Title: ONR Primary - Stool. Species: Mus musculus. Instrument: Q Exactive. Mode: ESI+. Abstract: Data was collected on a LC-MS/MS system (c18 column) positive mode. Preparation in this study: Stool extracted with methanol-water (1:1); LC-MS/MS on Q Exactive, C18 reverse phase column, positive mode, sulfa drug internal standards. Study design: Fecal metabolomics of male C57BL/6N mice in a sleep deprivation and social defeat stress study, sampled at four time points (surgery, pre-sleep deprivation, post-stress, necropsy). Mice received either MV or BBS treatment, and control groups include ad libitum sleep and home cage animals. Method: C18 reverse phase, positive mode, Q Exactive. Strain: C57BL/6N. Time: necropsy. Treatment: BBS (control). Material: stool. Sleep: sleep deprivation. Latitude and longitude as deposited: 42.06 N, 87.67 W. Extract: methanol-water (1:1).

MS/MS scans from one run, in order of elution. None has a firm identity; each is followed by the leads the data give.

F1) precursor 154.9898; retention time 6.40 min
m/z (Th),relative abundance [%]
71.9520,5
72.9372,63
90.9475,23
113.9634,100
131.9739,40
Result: Likely inorganic or metal-containing ion. Confidence 0.80.

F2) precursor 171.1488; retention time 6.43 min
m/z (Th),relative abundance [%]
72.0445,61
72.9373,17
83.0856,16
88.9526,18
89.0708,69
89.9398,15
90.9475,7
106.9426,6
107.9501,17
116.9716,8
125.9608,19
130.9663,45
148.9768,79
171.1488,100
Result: Best ion formula, uncertain: C9H19N2O+.

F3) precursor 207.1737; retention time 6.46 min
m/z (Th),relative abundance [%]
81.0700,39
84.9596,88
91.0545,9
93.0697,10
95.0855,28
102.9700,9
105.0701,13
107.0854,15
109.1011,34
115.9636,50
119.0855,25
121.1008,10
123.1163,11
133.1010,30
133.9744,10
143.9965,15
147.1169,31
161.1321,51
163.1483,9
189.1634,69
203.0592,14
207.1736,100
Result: Ion formula C14H23O+; adduct and structure open. Confidence 0.92.
Peak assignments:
81.0700 = C6H9+
91.0545 = C7H7+
93.0697 = C7H9+
95.0855 = C7H11+
105.0701 = C8H9+
107.0854 = C8H11+
109.1011 = C8H13+
119.0855 = C9H11+
121.1008 = C9H13+
123.1163 = C9H15+
133.1010 = C10H13+
147.1169 = C11H15+
161.1321 = C12H17+
163.1483 = C12H19+
189.1634 = C14H21+
207.1736 = precursor

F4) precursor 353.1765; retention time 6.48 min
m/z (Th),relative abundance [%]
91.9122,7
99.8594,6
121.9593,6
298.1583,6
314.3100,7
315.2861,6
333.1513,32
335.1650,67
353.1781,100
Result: Ion formula C20H22FN4O+; adduct and structure open. This scan alone may not settle the call. Confidence 0.91.
Peak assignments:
335.1650 = C20H20FN4+
353.1781 = precursor

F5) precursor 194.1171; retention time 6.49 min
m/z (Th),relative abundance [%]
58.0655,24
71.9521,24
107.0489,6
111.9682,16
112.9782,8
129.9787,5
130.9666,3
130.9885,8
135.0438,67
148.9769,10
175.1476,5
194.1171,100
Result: C11H16NO2+; most likely C11H16NO2 as [M]+. No structure assigned. Confidence 0.80.
Peak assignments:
58.0655 = C3H8N+
107.0489 = C7H7O+
135.0438 = C8H7O2+
194.1171 = precursor
Ranked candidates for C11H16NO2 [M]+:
(4-carboxyphenyl)methyl-trimethylazanium, C[N+](C)(C)Cc1ccc(C(=O)O)cc1: 0.48
(3-carboxyphenyl)methyl-trimethylazanium, C[N+](C)(C)Cc1cccc(C(=O)O)c1: 0.03
something else: 0.49

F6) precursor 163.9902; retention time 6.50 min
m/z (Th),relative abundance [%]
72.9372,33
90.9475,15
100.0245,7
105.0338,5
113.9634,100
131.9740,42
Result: Likely inorganic or metal-containing ion. Confidence 0.80.

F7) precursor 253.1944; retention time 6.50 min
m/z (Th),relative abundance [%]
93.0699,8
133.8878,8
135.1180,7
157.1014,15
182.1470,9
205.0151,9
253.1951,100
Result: Ion formula C19H25+; adduct and structure open. This scan alone may not settle the call.

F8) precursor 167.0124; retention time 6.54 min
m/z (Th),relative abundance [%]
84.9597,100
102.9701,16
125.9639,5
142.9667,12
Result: Likely inorganic or metal-containing ion. Confidence 0.80.
